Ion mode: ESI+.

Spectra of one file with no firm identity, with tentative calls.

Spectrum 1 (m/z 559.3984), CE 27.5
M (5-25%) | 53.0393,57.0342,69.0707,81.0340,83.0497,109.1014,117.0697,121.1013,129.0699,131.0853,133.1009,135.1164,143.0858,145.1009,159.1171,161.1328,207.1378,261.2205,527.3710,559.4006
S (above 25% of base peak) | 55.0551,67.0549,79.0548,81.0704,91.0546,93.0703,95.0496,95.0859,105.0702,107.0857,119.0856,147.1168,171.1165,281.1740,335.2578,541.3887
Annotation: Tentative composition C34H55O6+.
Peaks: 53.0393 C4H5+; 55.0551 C4H7+; 57.0342 C3H5O+; 67.0549 C5H7+; 69.0707 C5H9+; 79.0548 C6H7+; 81.0340 C5H5O+; 81.0704 C6H9+; 83.0497 C5H7O+; 91.0546 C7H7+; 93.0703 C7H9+; 95.0496 C6H7O+; 95.0859 C7H11+; 105.0702 C8H9+; 107.0857 C8H11+; 109.1014 C8H13+; 117.0697 C9H9+; 119.0856 C9H11+; 121.1013 C9H13+; 129.0699 C10H9+; 131.0853 C10H11+; 133.1009 C10H13+; 135.1164 C10H15+; 143.0858 C11H11+; 145.1009 C11H13+; 147.1168 C11H15+; 159.1171 C12H15+; 161.1328 C12H17+; 171.1165 C13H15+; 207.1378 C13H19O2+; 261.2205 C18H29O+; 281.1740 C16H25O4+; 335.2578 C21H35O3+; 527.3710 C33H51O5+ (loss of CH4O); 541.3887 C34H53O5+ (loss of H2O); 559.4006 C34H55O6+ precursor

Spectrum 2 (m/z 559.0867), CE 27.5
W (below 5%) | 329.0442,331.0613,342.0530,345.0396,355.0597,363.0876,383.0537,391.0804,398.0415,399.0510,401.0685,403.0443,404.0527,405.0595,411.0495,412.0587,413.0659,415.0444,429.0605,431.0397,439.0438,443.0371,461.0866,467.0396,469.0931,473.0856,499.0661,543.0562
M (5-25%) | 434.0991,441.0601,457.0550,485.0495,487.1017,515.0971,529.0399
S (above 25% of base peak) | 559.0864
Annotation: Precursor loses CO2 to 515.0971. Tentative formulas, best first: C29H19O12+, score 0.82; C24H24NaO12S+, score 0.10. If right, neutral C29H18O12, [M+H]+. If C29H19O12+: peaks explained: 543.0562 C28H15O12+, 515.0971 C28H19O10+, 499.0661 C27H15O10+, 487.1017 C27H19O9+, 473.0856 C26H17O9+, 469.0931 C27H17O8+, 461.0866 C25H17O9+, 457.0550 C25H13O9+, 441.0601 C25H13O8+, 429.0605 C24H13O8+, 413.0659 C24H13O7+, 405.0595 C22H13O8+, 391.0804 C22H15O7+. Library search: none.

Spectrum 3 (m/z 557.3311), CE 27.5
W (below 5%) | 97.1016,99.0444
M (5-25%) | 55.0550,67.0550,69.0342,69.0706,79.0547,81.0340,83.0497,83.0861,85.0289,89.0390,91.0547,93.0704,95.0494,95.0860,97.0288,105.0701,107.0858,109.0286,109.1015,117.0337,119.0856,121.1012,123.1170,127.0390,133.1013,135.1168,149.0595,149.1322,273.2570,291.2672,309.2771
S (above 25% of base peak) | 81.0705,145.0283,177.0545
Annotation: Tentative composition C29H49O10+.
Peaks: 55.0550 C4H7+; 67.0550 C5H7+; 69.0342 C4H5O+; 69.0706 C5H9+; 79.0547 C6H7+; 81.0340 C5H5O+; 81.0705 C6H9+; 83.0497 C5H7O+; 83.0861 C6H11+; 85.0289 C4H5O2+; 89.0390 C7H5+; 91.0547 C7H7+; 93.0704 C7H9+; 95.0494 C6H7O+; 95.0860 C7H11+; 97.0288 C5H5O2+; 97.1016 C7H13+; 99.0444 C5H7O2+; 105.0701 C8H9+; 107.0858 C8H11+; 109.0286 C6H5O2+; 109.1015 C8H13+; 117.0337 C8H5O+; 119.0856 C9H11+; 121.1012 C9H13+; 123.1170 C9H15+; 127.0390 C6H7O3+; 133.1013 C10H13+; 135.1168 C10H15+; 145.0283 C9H5O2+; 149.0595 C9H9O2+; 149.1322 C11H17+; 177.0545 C10H9O3+; 273.2570 C20H33+; 291.2672 C20H35O+

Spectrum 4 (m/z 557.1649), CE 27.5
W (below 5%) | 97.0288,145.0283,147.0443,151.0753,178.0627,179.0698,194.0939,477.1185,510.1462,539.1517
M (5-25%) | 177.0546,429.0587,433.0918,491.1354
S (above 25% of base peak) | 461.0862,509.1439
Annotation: Tentative composition C28H29O12+.
Peaks: 145.0283 C9H5O2+; 177.0546 C10H9O3+; 461.0862 C25H17O9+ (loss of C3H12O3); 509.1439 C27H25O10+ (loss of CH4O2)

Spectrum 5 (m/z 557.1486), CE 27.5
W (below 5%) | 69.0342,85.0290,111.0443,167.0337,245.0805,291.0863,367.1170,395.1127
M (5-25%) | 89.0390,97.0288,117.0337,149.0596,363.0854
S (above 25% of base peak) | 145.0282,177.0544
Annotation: Tentative composition C24H29O15+.
Peaks: 69.0342 C4H5O+; 89.0390 C7H5+; 97.0288 C5H5O2+; 117.0337 C8H5O+; 145.0282 C9H5O2+; 149.0596 C9H9O2+; 177.0544 C10H9O3+; 363.0854 C21H15O6+

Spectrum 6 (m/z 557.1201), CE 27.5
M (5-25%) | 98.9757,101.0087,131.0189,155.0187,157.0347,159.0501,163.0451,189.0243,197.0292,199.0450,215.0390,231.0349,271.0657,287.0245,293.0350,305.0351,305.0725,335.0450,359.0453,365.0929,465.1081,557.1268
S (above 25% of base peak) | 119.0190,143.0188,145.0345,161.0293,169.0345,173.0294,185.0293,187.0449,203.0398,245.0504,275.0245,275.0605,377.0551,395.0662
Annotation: No formula scored well. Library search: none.

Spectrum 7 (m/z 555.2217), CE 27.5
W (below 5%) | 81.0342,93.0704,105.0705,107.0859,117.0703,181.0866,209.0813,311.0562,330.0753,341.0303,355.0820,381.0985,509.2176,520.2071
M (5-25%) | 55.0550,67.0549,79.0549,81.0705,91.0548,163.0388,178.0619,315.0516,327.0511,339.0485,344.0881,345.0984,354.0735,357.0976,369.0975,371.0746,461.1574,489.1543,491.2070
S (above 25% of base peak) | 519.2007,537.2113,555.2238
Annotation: C30H35O10+; most likely C30H34O10 as [M+H]+. No structure assigned.
Peaks: 55.0550 C4H7+; 67.0549 C5H7+; 79.0549 C6H7+; 81.0342 C5H5O+; 81.0705 C6H9+; 91.0548 C7H7+; 93.0704 C7H9+; 105.0705 C8H9+; 107.0859 C8H11+; 117.0703 C9H9+; 163.0388 C9H7O3+; 178.0619 C10H10O3+•; 181.0866 C10H13O3+; 209.0813 C11H13O4+; 341.0303 C17H9O8+; 355.0820 C19H15O7+; 357.0976 C19H17O7+; 369.0975 C20H17O7+; 489.1543 C28H25O8+ (loss of C2H10O2); 491.2070 C29H31O7+ (loss of CH2O2 + H2O); 509.2176 C29H33O8+ (loss of CH2O2); 519.2007 C30H31O8+ (loss of 2 H2O); 537.2113 C30H33O9+ (loss of H2O); 555.2238 C30H35O10+ precursor

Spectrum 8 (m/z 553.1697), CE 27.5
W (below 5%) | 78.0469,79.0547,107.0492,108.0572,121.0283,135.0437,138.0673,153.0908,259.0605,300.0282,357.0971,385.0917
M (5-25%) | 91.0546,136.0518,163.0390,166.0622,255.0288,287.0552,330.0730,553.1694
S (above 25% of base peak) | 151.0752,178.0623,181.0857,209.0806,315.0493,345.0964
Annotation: Tentative composition C29H29O11+.
Peaks: 91.0546 C7H7+; 136.0518 C8H8O2+•; 151.0752 C9H11O2+; 163.0390 C9H7O3+; 166.0622 C9H10O3+•; 178.0623 C10H10O3+•; 181.0857 C10H13O3+; 209.0806 C11H13O4+; 287.0552 C15H11O6+; 315.0493 C16H11O7+; 330.0730 C17H14O7+•; 345.0964 C18H17O7+; 553.1694 C29H29O11+ precursor

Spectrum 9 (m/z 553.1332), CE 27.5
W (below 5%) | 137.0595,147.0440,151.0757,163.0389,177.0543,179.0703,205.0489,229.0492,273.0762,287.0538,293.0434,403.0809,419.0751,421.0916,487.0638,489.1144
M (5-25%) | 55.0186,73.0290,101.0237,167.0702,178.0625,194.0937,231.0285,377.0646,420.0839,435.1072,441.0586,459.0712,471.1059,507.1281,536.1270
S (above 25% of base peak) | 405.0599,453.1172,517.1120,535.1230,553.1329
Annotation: C28H25O12+; most likely C28H24O12 as [M+H]+. No structure assigned.
Peaks: 55.0186 C3H3O+; 73.0290 C3H5O2+; 101.0237 C4H5O3+; 167.0702 C9H11O3+; 177.0543 C10H9O3+; 179.0703 C10H11O3+; 231.0285 C12H7O5+; 293.0434 C17H9O5+; 377.0646 C21H13O7+; 405.0599 C22H13O8+; 435.1072 C24H19O8+; 453.1172 C24H21O9+; 459.0712 C25H15O9+ (loss of C3H10O3); 471.1059 C27H19O8+ (loss of CH6O4); 507.1281 C27H23O10+ (loss of CH2O2); 517.1120 C28H21O10+ (loss of 2 H2O); 535.1230 C28H23O11+ (loss of H2O); 553.1329 C28H25O12+ precursor

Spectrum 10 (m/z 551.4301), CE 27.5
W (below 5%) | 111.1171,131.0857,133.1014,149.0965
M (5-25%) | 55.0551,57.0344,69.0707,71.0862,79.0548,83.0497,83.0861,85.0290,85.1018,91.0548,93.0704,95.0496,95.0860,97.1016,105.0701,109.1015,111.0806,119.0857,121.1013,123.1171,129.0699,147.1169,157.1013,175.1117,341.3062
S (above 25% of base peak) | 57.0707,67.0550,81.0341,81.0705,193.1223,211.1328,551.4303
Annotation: Tentative composition C33H59O6+.
Peaks: 55.0551 C4H7+; 57.0344 C3H5O+; 57.0707 C4H9+; 67.0550 C5H7+; 69.0707 C5H9+; 71.0862 C5H11+; 79.0548 C6H7+; 81.0341 C5H5O+; 81.0705 C6H9+; 83.0497 C5H7O+; 83.0861 C6H11+; 85.0290 C4H5O2+; 85.1018 C6H13+; 91.0548 C7H7+; 93.0704 C7H9+; 95.0496 C6H7O+; 95.0860 C7H11+; 97.1016 C7H13+; 105.0701 C8H9+; 109.1015 C8H13+; 111.0806 C7H11O+; 111.1171 C8H15+; 119.0857 C9H11+; 121.1013 C9H13+; 123.1171 C9H15+; 129.0699 C10H9+; 131.0857 C10H11+; 133.1014 C10H13+; 147.1169 C11H15+; 149.0965 C10H13O+; 157.1013 C12H13+; 175.1117 C12H15O+; 193.1223 C12H17O2+; 211.1328 C12H19O3+; 551.4303 C33H59O6+ precursor

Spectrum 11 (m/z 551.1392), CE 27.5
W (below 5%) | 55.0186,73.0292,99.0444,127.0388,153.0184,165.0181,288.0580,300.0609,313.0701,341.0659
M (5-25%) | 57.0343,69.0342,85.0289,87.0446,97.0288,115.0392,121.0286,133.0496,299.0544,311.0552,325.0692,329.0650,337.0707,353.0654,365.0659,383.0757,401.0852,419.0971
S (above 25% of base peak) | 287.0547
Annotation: [M+H]+ of C25H26O14; a weak lead is O=c1c(OC2OC(CO)C(O)C2OC2OCC(O)C(O)C2O)c(-c2ccc(O)cc2)oc2cc(O)cc(O)c12 or something close to it. Likely class: Flavonoids.
Structure candidates for C25H26O14 [M+H]+, most likely first: O=c1c(OC2OC(CO)C(O)C2OC2OCC(O)C(O)C2O)c(-c2ccc(O)cc2)oc2cc(O)cc(O)c12: 15%; O=c1c(OC2OCC(O)C(O)C2OC2OCC(O)C(O)C2O)c(-c2ccc(O)cc2)oc2cc(O)cc(O)c12: 4%; not listed: 81%
Peaks: 57.0343 C3H5O+; 69.0342 C4H5O+; 73.0292 C3H5O2+; 85.0289 C4H5O2+; 87.0446 C4H7O2+; 97.0288 C5H5O2+; 115.0392 C5H7O3+; 121.0286 C7H5O2+; 133.0496 C5H9O4+; 153.0184 C7H5O4+; 287.0547 C15H11O6+; 299.0544 C16H11O6+; 311.0552 C17H11O6+; 329.0650 C17H13O7+; 337.0707 C19H13O6+; 353.0654 C19H13O7+; 383.0757 C20H15O8+; 401.0852 C20H17O9+; 419.0971 C20H19O10+

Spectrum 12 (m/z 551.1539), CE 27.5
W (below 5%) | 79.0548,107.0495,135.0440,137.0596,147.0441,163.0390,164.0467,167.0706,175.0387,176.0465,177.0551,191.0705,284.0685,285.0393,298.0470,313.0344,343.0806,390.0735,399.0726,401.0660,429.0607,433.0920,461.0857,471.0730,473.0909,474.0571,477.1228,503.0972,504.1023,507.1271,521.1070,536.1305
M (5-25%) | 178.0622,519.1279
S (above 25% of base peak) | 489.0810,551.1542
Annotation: Precursor loses CH4O to 519.1279. Small ions: 167.0706 C9H11O3+, 107.0495 C7H7O+. No formula scored well. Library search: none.

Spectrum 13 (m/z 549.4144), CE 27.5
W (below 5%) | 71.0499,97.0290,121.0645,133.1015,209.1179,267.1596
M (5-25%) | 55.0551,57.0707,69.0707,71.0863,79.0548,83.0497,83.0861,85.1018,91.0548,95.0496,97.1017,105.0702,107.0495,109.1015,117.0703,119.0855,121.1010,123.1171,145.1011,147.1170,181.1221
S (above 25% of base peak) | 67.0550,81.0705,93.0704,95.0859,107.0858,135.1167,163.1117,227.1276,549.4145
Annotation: Tentative composition C33H57O6+. This spectrum alone may not be enough to confirm it.
Peaks: 55.0551 C4H7+; 57.0707 C4H9+; 67.0550 C5H7+; 69.0707 C5H9+; 71.0863 C5H11+; 79.0548 C6H7+; 81.0705 C6H9+; 83.0497 C5H7O+; 83.0861 C6H11+; 85.1018 C6H13+; 91.0548 C7H7+; 93.0704 C7H9+; 95.0496 C6H7O+; 95.0859 C7H11+; 97.1017 C7H13+; 105.0702 C8H9+; 107.0495 C7H7O+; 107.0858 C8H11+; 109.1015 C8H13+; 117.0703 C9H9+; 119.0855 C9H11+; 121.0645 C8H9O+; 121.1010 C9H13+; 123.1171 C9H15+; 135.1167 C10H15+; 145.1011 C11H13+; 147.1170 C11H15+; 163.1117 C11H15O+; 181.1221 C11H17O2+; 227.1276 C12H19O4+; 267.1596 C15H23O4+; 549.4145 C33H57O6+ precursor

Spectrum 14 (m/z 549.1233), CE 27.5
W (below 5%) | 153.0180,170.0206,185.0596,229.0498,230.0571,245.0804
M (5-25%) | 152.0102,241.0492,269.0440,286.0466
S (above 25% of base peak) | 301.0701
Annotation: [M+H]+ of C25H24O14; a weak lead is COc1ccc(-c2coc3cc(OC4OC(COC(=O)CC(=O)O)C(O)C(O)C4O)cc(O)c3c2=O)cc1O or something close to it. Likely class: Isoflavonoids.
Peaks: 241.0492 C14H9O4+; 269.0440 C15H9O5+; 286.0466 C15H10O6+•; 301.0701 C16H13O6+

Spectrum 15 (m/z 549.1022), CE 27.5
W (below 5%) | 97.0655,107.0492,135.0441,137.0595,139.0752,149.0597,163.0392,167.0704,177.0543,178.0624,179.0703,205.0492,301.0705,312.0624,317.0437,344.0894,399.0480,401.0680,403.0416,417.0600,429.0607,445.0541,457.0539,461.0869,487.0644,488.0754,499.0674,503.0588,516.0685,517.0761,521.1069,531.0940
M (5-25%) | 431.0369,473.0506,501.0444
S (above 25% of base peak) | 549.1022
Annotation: Precursor loses CO to 521.1069. Small ions: 167.0704 C9H11O3+, 107.0492 C7H7O+. Tentative formulas, best first: C23H26NaO12S+, score 0.48. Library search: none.

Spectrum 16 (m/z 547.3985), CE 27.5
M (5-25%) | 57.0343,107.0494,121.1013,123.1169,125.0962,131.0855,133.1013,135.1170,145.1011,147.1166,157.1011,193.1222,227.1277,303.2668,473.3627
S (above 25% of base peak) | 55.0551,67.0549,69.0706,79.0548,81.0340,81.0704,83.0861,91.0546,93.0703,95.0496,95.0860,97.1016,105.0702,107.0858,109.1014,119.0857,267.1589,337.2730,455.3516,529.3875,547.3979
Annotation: Tentative composition C33H55O6+.
Peaks: 55.0551 C4H7+; 57.0343 C3H5O+; 67.0549 C5H7+; 69.0706 C5H9+; 79.0548 C6H7+; 81.0340 C5H5O+; 81.0704 C6H9+; 83.0861 C6H11+; 91.0546 C7H7+; 93.0703 C7H9+; 95.0496 C6H7O+; 95.0860 C7H11+; 97.1016 C7H13+; 105.0702 C8H9+; 107.0494 C7H7O+; 107.0858 C8H11+; 109.1014 C8H13+; 119.0857 C9H11+; 121.1013 C9H13+; 123.1169 C9H15+; 125.0962 C8H13O+; 131.0855 C10H11+; 133.1013 C10H13+; 135.1170 C10H15+; 145.1011 C11H13+; 147.1166 C11H15+; 157.1011 C12H13+; 193.1222 C12H17O2+; 227.1277 C12H19O4+; 267.1589 C15H23O4+; 337.2730 C21H37O3+; 455.3516 C30H47O3+ (loss of C3H8O3); 473.3627 C30H49O4+ (loss of C3H6O2); 529.3875 C33H53O5+ (loss of H2O); 547.3979 C33H55O6+ precursor
